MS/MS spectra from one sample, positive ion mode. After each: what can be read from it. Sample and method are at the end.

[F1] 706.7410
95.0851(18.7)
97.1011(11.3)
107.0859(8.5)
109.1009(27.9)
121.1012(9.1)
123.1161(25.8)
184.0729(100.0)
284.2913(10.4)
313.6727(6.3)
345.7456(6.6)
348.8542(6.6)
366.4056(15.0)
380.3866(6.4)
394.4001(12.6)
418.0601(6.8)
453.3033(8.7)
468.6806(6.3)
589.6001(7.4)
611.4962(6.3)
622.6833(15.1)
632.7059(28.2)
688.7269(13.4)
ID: By mass alone: 123.1161 C9H15+, 121.1012 C9H13+, 109.1009 C8H13+, 107.0859 C8H11+, 97.1011 C7H13+, 95.0851 C7H11+. Elutes at 70.3 min.

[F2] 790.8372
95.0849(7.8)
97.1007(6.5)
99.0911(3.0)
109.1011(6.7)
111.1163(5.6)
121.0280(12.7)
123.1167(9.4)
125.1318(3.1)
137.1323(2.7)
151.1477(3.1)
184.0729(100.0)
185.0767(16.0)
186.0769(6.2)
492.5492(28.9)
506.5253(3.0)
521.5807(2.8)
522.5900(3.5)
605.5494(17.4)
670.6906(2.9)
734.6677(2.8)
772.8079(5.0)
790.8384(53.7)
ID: By mass alone: 123.1167 C9H15+, 111.1163 C8H15+, 109.1011 C8H13+, 97.1007 C7H13+, 95.0849 C7H11+. Elutes at 70.7 min.

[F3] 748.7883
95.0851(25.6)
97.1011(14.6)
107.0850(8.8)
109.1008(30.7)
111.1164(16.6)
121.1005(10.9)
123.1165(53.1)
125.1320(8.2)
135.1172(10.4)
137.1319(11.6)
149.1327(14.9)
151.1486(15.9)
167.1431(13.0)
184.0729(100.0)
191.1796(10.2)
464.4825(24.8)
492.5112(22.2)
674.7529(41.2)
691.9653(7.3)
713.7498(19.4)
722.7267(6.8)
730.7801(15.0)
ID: By mass alone: 167.1431 C11H19O+, 151.1486 C11H19+, 149.1327 C11H17+, 137.1319 C10H17+, 135.1172 C10H15+, 125.1320 C9H17+, 123.1165 C9H15+, 121.1005 C9H13+, 111.1164 C8H15+, 109.1008 C8H13+, 107.0850 C8H11+, 97.1011 C7H13+, 95.0851 C7H11+. Elutes at 71.4 min.

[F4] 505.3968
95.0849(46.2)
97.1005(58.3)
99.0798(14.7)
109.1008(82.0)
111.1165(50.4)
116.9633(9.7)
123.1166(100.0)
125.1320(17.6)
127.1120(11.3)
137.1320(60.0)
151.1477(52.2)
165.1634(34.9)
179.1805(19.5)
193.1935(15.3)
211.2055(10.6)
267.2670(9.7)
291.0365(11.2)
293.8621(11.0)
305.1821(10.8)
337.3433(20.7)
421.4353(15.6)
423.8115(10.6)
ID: By mass alone: 165.1634 C12H21+, 151.1477 C11H19+, 137.1320 C10H17+, 127.1120 C8H15O+, 125.1320 C9H17+, 123.1166 C9H15+, 111.1165 C8H15+, 109.1008 C8H13+, 97.1005 C7H13+, 95.0849 C7H11+. Elutes at 71.2 min.

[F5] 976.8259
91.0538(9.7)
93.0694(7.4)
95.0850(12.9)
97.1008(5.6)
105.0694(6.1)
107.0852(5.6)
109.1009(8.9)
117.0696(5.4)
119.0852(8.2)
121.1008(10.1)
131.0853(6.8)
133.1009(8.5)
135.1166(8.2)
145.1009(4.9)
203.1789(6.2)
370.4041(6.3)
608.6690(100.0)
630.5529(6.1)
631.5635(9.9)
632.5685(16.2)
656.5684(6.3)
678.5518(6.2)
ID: By mass alone: 135.1166 C10H15+, 133.1009 C10H13+, 131.0853 C10H11+, 121.1008 C9H13+, 119.0852 C9H11+, 117.0696 C9H9+, 109.1009 C8H13+, 107.0852 C8H11+, 105.0694 C8H9+, 97.1008 C7H13+, 95.0850 C7H11+, 93.0694 C7H9+, 91.0538 C7H7+. Elutes at 71.8 min.

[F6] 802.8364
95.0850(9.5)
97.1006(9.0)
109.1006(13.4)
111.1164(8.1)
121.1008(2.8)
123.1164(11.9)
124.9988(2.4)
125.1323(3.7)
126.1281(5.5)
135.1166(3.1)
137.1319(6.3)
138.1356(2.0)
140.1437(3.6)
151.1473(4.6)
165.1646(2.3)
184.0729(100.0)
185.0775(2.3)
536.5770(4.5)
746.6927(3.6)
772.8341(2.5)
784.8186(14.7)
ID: By mass alone: 137.1319 C10H17+, 126.1281 C8H16N+, 123.1164 C9H15+, 111.1164 C8H15+, 109.1006 C8H13+, 97.1006 C7H13+, 95.0850 C7H11+. Elutes at 72.0 min.

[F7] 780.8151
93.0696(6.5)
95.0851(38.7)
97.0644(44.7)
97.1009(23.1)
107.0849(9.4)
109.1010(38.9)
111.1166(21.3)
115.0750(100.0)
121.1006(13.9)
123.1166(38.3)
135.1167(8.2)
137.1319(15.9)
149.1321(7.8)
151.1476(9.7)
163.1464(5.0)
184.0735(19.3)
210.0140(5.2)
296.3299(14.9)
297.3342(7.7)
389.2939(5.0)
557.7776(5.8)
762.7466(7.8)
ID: By mass alone: 151.1476 C11H19+, 149.1321 C11H17+, 137.1319 C10H17+, 135.1167 C10H15+, 123.1166 C9H15+, 121.1006 C9H13+, 111.1166 C8H15+, 109.1010 C8H13+, 107.0849 C8H11+, 97.1009 C7H13+, 95.0851 C7H11+, 93.0696 C7H9+. Elutes at 71.2 min.

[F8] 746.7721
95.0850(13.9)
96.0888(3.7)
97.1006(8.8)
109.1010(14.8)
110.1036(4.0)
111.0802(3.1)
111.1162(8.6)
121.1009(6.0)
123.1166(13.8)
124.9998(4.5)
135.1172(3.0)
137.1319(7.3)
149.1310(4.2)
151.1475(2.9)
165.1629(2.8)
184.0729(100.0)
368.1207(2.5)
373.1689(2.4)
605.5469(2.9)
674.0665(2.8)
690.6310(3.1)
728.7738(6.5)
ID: By mass alone: 137.1319 C10H17+, 123.1166 C9H15+, 121.1009 C9H13+, 111.1162 C8H15+, 109.1010 C8H13+, 97.1006 C7H13+, 95.0850 C7H11+. Elutes at 70.7 min.

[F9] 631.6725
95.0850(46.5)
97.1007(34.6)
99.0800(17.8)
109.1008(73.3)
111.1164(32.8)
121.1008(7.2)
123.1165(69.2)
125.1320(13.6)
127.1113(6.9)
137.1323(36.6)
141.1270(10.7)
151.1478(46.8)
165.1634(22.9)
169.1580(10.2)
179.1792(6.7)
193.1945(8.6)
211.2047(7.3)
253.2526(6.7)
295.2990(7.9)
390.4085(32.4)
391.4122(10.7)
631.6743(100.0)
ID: By mass alone: 165.1634 C12H21+, 151.1478 C11H19+, 137.1323 C10H17+, 125.1320 C9H17+, 123.1165 C9H15+, 121.1008 C9H13+, 111.1164 C8H15+, 109.1008 C8H13+, 97.1007 C7H13+, 95.0850 C7H11+. Elutes at 71.2 min.

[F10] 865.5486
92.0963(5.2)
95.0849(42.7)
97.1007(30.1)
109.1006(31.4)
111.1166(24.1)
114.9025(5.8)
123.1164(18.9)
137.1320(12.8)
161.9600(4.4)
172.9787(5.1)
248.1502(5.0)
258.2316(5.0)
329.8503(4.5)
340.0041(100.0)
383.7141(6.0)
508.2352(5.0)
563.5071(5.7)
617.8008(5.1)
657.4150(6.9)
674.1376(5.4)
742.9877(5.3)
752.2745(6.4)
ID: By mass alone: 137.1320 C10H17+, 123.1164 C9H15+, 111.1166 C8H15+, 109.1006 C8H13+, 97.1007 C7H13+, 95.0849 C7H11+. Elutes at 70.5 min.

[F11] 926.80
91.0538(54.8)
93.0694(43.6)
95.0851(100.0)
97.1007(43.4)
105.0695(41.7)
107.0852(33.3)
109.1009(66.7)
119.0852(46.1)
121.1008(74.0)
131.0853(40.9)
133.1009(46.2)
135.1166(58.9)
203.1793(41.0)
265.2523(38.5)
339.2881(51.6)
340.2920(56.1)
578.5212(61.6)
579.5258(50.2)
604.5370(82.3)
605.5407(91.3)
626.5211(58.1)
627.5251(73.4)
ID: By mass alone: 135.1166 C10H15+, 133.1009 C10H13+, 131.0853 C10H11+, 121.1008 C9H13+, 119.0852 C9H11+, 109.1009 C8H13+, 107.0852 C8H11+, 105.0695 C8H9+, 97.1007 C7H13+, 95.0851 C7H11+, 93.0694 C7H9+, 91.0538 C7H7+. Often a marker: 91.0538 (benzyl or tropylium); isomers are possible. Elutes at 71.4 min.

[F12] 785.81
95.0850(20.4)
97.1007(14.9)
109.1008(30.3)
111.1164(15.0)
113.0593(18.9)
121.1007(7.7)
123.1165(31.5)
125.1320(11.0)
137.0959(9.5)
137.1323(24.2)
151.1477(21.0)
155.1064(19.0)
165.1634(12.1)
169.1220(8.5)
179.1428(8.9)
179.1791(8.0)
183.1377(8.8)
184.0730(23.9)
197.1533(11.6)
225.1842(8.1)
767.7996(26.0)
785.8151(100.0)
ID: By mass alone: 169.1220 C10H17O2+, 165.1634 C12H21+, 155.1064 C9H15O2+, 151.1477 C11H19+, 137.1323 C10H17+, 137.0959 C9H13O+, 125.1320 C9H17+, 123.1165 C9H15+, 121.1007 C9H13+, 111.1164 C8H15+, 109.1008 C8H13+, 97.1007 C7H13+, 95.0850 C7H11+. Elutes at 72.0 min.

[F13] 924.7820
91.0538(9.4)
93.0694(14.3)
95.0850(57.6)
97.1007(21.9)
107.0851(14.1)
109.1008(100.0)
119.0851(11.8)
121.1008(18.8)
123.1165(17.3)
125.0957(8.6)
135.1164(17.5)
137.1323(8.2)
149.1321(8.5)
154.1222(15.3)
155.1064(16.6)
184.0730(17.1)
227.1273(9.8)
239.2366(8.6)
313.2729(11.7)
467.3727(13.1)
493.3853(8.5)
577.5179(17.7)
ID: By mass alone: 155.1064 C9H15O2+, 149.1321 C11H17+, 137.1323 C10H17+, 135.1164 C10H15+, 123.1165 C9H15+, 121.1008 C9H13+, 119.0851 C9H11+, 109.1008 C8H13+, 107.0851 C8H11+, 97.1007 C7H13+, 95.0850 C7H11+, 93.0694 C7H9+, 91.0538 C7H7+. Elutes at 70.1 min.

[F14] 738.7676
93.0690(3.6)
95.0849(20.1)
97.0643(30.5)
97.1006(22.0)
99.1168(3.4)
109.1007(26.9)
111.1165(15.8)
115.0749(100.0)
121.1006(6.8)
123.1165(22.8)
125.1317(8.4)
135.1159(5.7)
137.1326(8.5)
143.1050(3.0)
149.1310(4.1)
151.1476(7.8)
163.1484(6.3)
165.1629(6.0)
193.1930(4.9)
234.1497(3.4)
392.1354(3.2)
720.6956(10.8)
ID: By mass alone: 165.1629 C12H21+, 163.1484 C12H19+, 151.1476 C11H19+, 137.1326 C10H17+, 135.1159 C10H15+, 125.1317 C9H17+, 123.1165 C9H15+, 121.1006 C9H13+, 111.1165 C8H15+, 109.1007 C8H13+, 97.1006 C7H13+, 95.0849 C7H11+. Elutes at 70.1 min.

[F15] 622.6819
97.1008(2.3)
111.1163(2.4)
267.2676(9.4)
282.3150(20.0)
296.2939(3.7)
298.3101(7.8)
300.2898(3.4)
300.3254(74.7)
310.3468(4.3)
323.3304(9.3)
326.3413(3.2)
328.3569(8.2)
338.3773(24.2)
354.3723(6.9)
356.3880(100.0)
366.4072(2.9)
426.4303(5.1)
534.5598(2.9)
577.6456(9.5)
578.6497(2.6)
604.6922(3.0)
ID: No confident match or formula. Elutes at 71.2 min.

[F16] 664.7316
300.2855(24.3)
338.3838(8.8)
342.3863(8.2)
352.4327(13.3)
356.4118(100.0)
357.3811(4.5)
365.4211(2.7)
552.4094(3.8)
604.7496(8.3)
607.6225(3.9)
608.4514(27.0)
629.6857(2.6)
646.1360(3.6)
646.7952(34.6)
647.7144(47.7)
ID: Likely inorganic or metal-containing ion. A better scan would help confirm this. (p = 0.74). Elutes at 71.4 min.

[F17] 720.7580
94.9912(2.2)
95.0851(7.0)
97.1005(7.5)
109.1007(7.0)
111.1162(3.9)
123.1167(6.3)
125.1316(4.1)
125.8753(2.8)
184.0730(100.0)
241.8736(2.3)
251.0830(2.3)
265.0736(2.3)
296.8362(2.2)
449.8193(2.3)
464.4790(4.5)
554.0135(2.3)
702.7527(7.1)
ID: By mass alone: 123.1167 C9H15+, 109.1007 C8H13+, 97.1005 C7H13+, 95.0851 C7H11+. Elutes at 70.5 min.

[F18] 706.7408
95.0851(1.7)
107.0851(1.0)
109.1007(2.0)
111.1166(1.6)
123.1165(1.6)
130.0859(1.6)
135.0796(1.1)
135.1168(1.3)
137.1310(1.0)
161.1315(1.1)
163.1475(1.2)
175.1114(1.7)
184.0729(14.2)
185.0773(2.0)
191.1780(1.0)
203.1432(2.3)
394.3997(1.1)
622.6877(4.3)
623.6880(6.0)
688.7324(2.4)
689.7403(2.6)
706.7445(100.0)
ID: By mass alone: 163.1475 C12H19+, 161.1315 C12H17+, 135.1168 C10H15+, 123.1165 C9H15+, 111.1166 C8H15+, 109.1007 C8H13+, 107.0851 C8H11+, 95.0851 C7H11+. Elutes at 70.2 min.

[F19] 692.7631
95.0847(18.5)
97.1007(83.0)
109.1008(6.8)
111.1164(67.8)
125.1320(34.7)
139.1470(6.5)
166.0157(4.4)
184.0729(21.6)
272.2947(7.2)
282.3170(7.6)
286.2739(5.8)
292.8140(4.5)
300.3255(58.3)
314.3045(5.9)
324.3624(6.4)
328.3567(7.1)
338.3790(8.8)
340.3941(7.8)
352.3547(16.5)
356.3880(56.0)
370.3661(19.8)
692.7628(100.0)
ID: Likely inorganic or metal-containing ion. A better scan would help confirm this. (p = 0.77). Elutes at 71.9 min.

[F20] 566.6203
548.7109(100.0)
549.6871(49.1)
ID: Likely inorganic or metal-containing ion. (p = 0.80). Elutes at 70.4 min.

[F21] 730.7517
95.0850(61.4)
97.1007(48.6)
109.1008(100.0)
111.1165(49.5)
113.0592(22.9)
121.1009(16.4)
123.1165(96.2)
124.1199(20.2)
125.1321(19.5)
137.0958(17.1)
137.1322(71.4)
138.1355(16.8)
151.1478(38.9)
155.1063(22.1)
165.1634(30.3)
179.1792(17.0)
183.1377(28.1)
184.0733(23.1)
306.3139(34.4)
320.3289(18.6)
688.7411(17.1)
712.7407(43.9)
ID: By mass alone: 165.1634 C12H21+, 155.1063 C9H15O2+, 151.1478 C11H19+, 137.1322 C10H17+, 137.0958 C9H13O+, 125.1321 C9H17+, 123.1165 C9H15+, 121.1009 C9H13+, 111.1165 C8H15+, 109.1008 C8H13+, 97.1007 C7H13+, 95.0850 C7H11+. Elutes at 70.7 min.

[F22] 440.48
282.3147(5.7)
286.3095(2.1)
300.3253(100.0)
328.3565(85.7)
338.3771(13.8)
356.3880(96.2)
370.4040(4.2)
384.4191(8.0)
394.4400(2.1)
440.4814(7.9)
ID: Not annotated. Elutes at 70.6 min.

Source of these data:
Organism: Homo sapiens
Mass spectrometer: LTQ Orbitrap Velos
Preparation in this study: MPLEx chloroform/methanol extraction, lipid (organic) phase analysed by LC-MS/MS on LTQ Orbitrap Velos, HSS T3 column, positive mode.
Sample: method: lipidomics, positive mode, HSS T3 column, LTQ Orbitrap Velos; extract: MPLEx chloroform phase (lipids); time: 24 h; treatment: mock infection; material: primary human microvascular endothelial cells
Study: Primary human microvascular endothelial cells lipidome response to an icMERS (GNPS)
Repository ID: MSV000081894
